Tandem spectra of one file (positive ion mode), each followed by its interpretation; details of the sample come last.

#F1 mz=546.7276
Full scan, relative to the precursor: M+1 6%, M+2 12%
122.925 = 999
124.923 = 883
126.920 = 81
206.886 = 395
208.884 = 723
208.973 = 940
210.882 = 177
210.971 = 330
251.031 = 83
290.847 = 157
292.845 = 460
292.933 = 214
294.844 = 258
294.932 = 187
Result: Reads as inorganic or metal-containing ion. RT = 1.2 min Collision energy 40.

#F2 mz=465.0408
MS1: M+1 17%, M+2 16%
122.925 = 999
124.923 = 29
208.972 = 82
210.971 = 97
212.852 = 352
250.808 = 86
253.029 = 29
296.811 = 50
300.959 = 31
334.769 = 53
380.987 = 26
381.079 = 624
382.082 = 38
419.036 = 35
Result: Reads as inorganic or metal-containing ion. RT = 1.2 min Collision energy 40.

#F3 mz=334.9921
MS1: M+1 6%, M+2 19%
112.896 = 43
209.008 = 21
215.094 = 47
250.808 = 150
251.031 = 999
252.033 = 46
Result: Ranked ion formulas (unconfirmed): C11H12ClN2O4S2+ (66% of fragment height). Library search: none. RT = 1.2 min Collision energy 40.

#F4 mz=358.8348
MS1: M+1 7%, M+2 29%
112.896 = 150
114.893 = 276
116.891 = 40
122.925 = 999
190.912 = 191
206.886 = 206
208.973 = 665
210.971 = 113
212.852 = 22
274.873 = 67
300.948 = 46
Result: Reads as inorganic or metal-containing ion. RT = 1.2 min Collision energy 40.

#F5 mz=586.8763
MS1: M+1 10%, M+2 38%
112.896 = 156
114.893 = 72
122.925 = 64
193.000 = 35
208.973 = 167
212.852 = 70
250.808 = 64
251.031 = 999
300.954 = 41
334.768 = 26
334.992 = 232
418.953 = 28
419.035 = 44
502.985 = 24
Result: Reads as inorganic or metal-containing ion. RT = 1.2 min Collision energy 40.

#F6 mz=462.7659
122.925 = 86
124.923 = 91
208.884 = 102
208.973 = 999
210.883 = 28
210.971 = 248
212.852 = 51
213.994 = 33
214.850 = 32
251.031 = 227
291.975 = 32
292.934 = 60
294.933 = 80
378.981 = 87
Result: Reads as inorganic or metal-containing ion. The spectrum may be mixed. RT = 1.3 min Collision energy 40.

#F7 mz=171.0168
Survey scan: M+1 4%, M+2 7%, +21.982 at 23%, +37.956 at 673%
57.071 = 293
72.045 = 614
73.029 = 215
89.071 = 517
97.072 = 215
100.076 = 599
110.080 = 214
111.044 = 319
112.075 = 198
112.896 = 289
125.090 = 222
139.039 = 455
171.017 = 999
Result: Tentative composition C4H8KN2O3+. This ion alone may not settle the call. RT = 1.3 min Collision energy 40.

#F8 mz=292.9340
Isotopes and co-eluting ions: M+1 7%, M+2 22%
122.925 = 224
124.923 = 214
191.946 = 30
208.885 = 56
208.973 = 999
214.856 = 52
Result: Reads as inorganic or metal-containing ion. RT = 1.3 min Collision energy 40.

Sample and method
Organism or sample type: Triticum aestivum
Acquired on: Thermo Q Exactive HF-X Orbitrap
Strain: Zhoumai 22
Method: positive polarity, C18
Material: grain
Extract: 80% methanol
Sample: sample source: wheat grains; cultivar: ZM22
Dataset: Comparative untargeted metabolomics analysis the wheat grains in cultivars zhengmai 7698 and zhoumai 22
